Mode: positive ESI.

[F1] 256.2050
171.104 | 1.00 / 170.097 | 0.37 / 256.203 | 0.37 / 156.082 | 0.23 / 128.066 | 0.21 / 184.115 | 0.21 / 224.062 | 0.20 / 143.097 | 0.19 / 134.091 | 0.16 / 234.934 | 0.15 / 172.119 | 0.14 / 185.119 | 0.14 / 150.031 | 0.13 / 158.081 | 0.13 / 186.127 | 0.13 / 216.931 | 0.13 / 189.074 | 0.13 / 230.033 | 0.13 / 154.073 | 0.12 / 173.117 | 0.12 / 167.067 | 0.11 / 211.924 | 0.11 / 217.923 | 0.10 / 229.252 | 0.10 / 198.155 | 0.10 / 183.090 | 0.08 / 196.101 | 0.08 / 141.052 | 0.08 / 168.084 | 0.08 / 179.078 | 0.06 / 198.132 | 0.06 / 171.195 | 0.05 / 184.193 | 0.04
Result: Ion C18H26N+, likely [M+H]+ of C18H25N; structure open. Much of the strong signal is not assigned to this ion. RT = 335 s

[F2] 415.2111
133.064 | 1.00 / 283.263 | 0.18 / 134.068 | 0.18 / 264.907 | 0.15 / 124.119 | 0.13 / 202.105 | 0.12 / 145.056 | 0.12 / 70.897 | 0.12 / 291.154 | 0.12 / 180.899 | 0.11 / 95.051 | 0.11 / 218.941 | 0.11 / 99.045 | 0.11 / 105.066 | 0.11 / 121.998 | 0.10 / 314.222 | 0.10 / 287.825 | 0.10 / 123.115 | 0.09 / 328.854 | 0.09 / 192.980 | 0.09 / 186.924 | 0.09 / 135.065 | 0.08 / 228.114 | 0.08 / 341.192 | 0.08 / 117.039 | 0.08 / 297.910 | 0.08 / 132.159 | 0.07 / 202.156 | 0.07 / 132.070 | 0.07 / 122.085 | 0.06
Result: Ion formula probably C24H31O6+. This scan alone may not settle the call. Much of the strong signal is not assigned to this ion. RT = 339 s

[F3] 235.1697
179.107 | 1.00 C11H15O2+ loss of C4H8 / 163.075 | 0.35 C10H11O2+ loss of C5H12 / 235.170 | 0.34 precursor / 107.049 | 0.21 C7H7O+ / 180.111 | 0.15 / 177.094 | 0.15 / 219.136 | 0.12 C14H19O2+ loss of CH4 / 129.068 | 0.11 C10H9+ / 123.041 | 0.10 / 135.043 | 0.09 C8H7O2+ / 105.070 | 0.09 C8H9+ / 108.055 | 0.09 / 146.105 | 0.08 / 172.973 | 0.08 / 121.066 | 0.08 C8H9O+ / 97.878 | 0.08 / 103.052 | 0.08 / 119.085 | 0.08 C9H11+ / 145.063 | 0.08 / 135.081 | 0.08 C9H11O+ / 144.096 | 0.08 / 174.137 | 0.07 / 106.068 | 0.07 / 147.035 | 0.07 / 157.142 | 0.07 / 119.050 | 0.07 C8H7O+ / 177.131 | 0.07 / 134.072 | 0.06 / 212.002 | 0.06 / 120.058 | 0.06 / 121.089 | 0.06 / 146.069 | 0.06 / 203.108 | 0.06 / 71.907 | 0.06
Result: Ion C15H23O2+, likely [M+H]+ of C15H22O2; structure open. RT = 351 s

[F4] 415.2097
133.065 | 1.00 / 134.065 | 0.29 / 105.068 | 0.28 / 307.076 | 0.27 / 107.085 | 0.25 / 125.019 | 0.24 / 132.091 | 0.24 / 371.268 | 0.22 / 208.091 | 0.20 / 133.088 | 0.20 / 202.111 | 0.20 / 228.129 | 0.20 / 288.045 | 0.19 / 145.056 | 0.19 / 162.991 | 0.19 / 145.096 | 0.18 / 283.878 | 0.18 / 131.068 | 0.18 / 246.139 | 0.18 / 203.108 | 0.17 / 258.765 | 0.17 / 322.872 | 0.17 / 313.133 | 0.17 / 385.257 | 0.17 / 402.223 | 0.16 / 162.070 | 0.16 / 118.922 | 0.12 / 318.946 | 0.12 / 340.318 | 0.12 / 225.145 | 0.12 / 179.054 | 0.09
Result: Ion formula probably C24H31O6+. This scan alone may not settle the call. Much of the strong signal is not assigned to this ion. RT = 341 s

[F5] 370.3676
142.158 | 1.00 C9H20N+ / 100.111 | 0.49 C6H14N+ / 202.180 | 0.37 C11H24NO2+ / 370.365 | 0.17 precursor / 143.158 | 0.16 / 101.115 | 0.11 / 203.186 | 0.11 / 161.129 | 0.07 / 102.087 | 0.07 / 283.255 | 0.07 / 229.086 | 0.07 / 310.788 | 0.07 / 159.124 | 0.06 / 324.335 | 0.06 / 334.716 | 0.06 / 110.129 | 0.06 / 183.894 | 0.06 / 51.073 | 0.06 / 141.918 | 0.06 / 123.113 | 0.05 / 233.740 | 0.05 / 299.128 | 0.05 / 84.920 | 0.05 / 70.923 | 0.05 / 263.131 | 0.05 / 132.079 | 0.05 / 189.145 | 0.05
Result: Ion formula probably C23H48NO2+. RT = 359 s

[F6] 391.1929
166.078 | 1.00 / 201.047 | 0.87 / 165.070 | 0.52 C13H9+ / 203.043 | 0.22 / 167.081 | 0.17 / 202.049 | 0.12 / 193.073 | 0.07 / 183.081 | 0.04 / 204.047 | 0.02 / 199.032 | 0.02
Result: Likely Meclizine, Cc1cccc(CN2CCN(C(c3ccccc3)c3ccc(Cl)cc3)CC2)c1 (C25H27ClN2, [M+H]+). RT = 296 s.
Chance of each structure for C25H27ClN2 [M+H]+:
Meclizine, Cc1cccc(CN2CCN(C(c3ccccc3)c3ccc(Cl)cc3)CC2)c1 (0.86)
Cc1ccccc1CN1CCN(C(c2ccccc2)c2ccc(Cl)cc2)CC1 (0.03)
other (0.11)

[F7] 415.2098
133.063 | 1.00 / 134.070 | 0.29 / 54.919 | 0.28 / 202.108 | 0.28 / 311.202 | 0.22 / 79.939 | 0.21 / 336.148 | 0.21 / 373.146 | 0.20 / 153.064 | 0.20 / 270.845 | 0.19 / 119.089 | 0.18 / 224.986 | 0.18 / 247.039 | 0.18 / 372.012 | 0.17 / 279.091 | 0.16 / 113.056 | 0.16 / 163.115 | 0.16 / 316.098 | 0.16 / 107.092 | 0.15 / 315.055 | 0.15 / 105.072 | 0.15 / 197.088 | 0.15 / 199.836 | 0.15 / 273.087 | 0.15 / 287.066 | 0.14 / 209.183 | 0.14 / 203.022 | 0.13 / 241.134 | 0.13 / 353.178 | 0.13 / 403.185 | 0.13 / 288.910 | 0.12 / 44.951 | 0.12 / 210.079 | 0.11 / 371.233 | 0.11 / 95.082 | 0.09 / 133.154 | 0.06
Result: Ion formula probably C22H32NaO6+. This scan alone may not settle the call. Much of the strong signal is not assigned to this ion. RT = 331 s

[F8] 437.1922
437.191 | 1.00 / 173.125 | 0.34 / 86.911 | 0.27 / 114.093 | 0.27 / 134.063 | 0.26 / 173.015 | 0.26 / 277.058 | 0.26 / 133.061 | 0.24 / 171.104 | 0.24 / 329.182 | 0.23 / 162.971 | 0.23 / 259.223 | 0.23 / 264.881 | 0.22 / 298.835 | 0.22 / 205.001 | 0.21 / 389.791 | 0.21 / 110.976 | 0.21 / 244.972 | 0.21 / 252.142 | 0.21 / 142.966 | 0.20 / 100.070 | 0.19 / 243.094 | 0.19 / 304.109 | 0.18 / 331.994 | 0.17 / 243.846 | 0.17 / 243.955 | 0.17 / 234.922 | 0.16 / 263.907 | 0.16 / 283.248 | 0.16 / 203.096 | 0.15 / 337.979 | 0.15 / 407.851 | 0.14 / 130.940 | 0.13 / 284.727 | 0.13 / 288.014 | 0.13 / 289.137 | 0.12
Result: Ion formula probably C24H30NaO6+. Another ion of the same compound would help confirm this. Much of the strong signal is not assigned to this ion. RT = 329 s

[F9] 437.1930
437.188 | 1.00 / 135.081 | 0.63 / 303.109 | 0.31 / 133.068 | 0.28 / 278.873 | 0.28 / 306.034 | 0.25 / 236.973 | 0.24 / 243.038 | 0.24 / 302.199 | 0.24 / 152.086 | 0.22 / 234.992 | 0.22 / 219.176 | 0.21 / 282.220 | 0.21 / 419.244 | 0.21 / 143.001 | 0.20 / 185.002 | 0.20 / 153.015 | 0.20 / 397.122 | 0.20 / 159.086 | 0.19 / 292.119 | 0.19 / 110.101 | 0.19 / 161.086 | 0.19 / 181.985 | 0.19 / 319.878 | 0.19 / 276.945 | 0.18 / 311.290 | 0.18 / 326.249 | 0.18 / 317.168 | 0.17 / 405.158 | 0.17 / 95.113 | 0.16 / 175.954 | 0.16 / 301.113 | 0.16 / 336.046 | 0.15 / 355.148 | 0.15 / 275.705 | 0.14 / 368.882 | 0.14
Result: Ion formula probably C24H30NaO6+. Another ion of the same compound would help confirm this. Much of the strong signal is not assigned to this ion. RT = 330 s

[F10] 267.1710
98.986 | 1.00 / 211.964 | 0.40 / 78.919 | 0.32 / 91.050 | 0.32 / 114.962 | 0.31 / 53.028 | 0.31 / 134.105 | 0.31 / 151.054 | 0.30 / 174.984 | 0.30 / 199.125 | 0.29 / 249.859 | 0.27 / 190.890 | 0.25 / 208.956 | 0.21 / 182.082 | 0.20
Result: Ion formula probably C12H28O4P+. This scan alone may not settle the call. Much of the strong signal is not assigned to this ion. RT = 344 s

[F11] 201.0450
165.070 | 1.00 C13H9+ loss of HCl / 166.079 | 0.71 / 164.061 | 0.14 / 172.090 | 0.08 / 117.065 | 0.08 / 161.043 | 0.08 / 151.013 | 0.07 / 139.049 | 0.07 / 166.152 | 0.07 / 116.059 | 0.07 / 145.099 | 0.07 / 188.025 | 0.07 / 168.060 | 0.07 / 112.956 | 0.07 / 149.014 | 0.07 C9H6Cl+ loss of C4H4 / 167.082 | 0.07 / 108.079 | 0.06 / 169.053 | 0.06 / 199.034 | 0.06 / 168.082 | 0.06 / 115.056 | 0.06 / 145.072 | 0.06 / 183.088 | 0.06 / 164.895 | 0.06 / 152.034 | 0.05 / 140.065 | 0.05 / 163.057 | 0.05 / 174.971 | 0.05 / 133.056 | 0.04 / 169.007 | 0.03 / 169.147 | 0.03 / 169.116 | 0.02 / 176.978 | 0.02
Result: Ion formula probably C13H10Cl+. RT = 295 s.
Chance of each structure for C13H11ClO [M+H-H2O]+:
4-Chlorobenzhydrol, OC(c1ccccc1)c1ccc(Cl)cc1 (0.25)
other (0.75)

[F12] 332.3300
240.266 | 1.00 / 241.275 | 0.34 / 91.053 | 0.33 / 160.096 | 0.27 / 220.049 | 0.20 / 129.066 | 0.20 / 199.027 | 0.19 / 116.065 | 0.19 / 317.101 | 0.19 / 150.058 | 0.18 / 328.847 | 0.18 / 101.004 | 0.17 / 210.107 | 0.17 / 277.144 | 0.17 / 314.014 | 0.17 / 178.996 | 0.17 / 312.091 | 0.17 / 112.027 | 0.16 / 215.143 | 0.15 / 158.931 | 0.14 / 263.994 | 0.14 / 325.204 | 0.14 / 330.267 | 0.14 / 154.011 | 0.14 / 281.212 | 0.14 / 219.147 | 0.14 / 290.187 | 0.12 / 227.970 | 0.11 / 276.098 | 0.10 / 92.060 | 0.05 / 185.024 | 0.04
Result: [M]+ of C23H42N; a weak lead is Benzyl-dimethyl-tetradecylammonium, CCCCCCCCCCCCCC[N+](C)(C)Cc1ccccc1 or something close to it. Much of the strong signal is not assigned to this ion. RT = 352 s

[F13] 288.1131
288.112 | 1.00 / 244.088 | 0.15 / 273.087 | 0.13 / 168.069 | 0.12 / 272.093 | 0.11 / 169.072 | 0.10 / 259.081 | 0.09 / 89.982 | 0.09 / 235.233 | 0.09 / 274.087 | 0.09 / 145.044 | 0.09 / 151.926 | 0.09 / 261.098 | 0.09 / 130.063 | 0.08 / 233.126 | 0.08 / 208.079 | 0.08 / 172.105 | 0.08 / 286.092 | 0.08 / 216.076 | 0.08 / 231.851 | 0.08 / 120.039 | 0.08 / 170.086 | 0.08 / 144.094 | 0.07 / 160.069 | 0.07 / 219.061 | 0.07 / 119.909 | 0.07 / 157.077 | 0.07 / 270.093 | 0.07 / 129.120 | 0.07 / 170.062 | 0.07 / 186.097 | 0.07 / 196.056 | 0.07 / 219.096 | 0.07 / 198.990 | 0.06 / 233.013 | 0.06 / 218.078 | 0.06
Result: [M+H]+ of C18H13N3O; a weak lead is Rutaecarpine, O=c1c2ccccc2nc2n1CCc1c-2[nH]c2ccccc12 or something close to it. RT = 311 s

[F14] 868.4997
537.387 | 1.00 / 538.411 | 0.74 C31H56NO6+ / 346.952 | 0.28 / 446.245 | 0.25 C32H32NO+ / 534.816 | 0.25 / 534.738 | 0.24 / 537.807 | 0.24 / 553.386 | 0.23 C35H53O5+ / 593.167 | 0.22 / 831.375 | 0.22 / 431.159 | 0.21 / 420.848 | 0.20 / 454.982 | 0.20 / 192.094 | 0.19 / 265.260 | 0.19 / 764.403 | 0.19 / 107.967 | 0.19 / 493.900 | 0.19 / 539.389 | 0.19 C31H55O7+ / 539.424 | 0.19 C32H59O6+ / 338.100 | 0.18 C19H16NO5+ / 523.307 | 0.18 C25H47O11+ / 537.448 | 0.18 C33H61O5+ / 668.534 | 0.18 / 453.320 | 0.17 C26H45O6+ / 709.823 | 0.17 / 262.128 | 0.16 C11H20NO6+ / 443.747 | 0.16 / 200.129 | 0.15 C10H18NO3+ / 538.907 | 0.15 / 453.790 | 0.14 / 552.866 | 0.12 / 550.889 | 0.11 / 766.143 | 0.09 / 542.141 | 0.09 / 449.497 | 0.07
Result: Ion formula probably C45H74NO15+. This scan alone may not settle the call. RT = 336 s

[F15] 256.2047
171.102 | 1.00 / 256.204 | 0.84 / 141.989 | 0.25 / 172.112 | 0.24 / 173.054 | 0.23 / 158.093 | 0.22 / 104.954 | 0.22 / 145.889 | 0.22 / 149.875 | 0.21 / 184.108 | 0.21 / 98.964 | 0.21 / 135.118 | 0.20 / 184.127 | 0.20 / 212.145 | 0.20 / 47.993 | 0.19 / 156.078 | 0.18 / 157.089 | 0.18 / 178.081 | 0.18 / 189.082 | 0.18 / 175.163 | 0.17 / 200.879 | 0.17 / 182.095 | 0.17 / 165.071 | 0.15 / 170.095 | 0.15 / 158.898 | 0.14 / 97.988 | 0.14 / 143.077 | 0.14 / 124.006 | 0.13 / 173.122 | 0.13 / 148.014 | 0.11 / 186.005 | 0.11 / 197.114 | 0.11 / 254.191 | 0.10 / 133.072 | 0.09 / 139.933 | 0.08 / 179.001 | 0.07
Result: Ion formula probably C18H26N+. This scan alone may not settle the call. Much of the strong signal is not assigned to this ion. RT = 349 s

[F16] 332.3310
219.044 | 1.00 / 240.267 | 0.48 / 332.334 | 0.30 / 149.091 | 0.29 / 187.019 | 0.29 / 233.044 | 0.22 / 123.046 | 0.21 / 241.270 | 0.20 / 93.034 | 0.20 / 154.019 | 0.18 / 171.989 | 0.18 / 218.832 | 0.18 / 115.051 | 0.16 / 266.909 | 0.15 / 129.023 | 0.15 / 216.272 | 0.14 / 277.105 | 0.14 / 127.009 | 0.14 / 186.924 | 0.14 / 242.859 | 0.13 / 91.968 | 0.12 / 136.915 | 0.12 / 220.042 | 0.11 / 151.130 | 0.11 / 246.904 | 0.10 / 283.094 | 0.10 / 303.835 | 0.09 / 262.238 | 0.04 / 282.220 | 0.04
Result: Ion formula probably C23H42N+. Much of the strong signal is not assigned to this ion. RT = 353 s

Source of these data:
Acquired on: maXis
Preparation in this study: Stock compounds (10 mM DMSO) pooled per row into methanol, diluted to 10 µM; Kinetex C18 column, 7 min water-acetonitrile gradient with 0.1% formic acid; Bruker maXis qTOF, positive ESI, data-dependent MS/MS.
Sample: extract: methanol; dose: 10 µM; run type: standard
Data set: NIH Pharmacologically Active Library
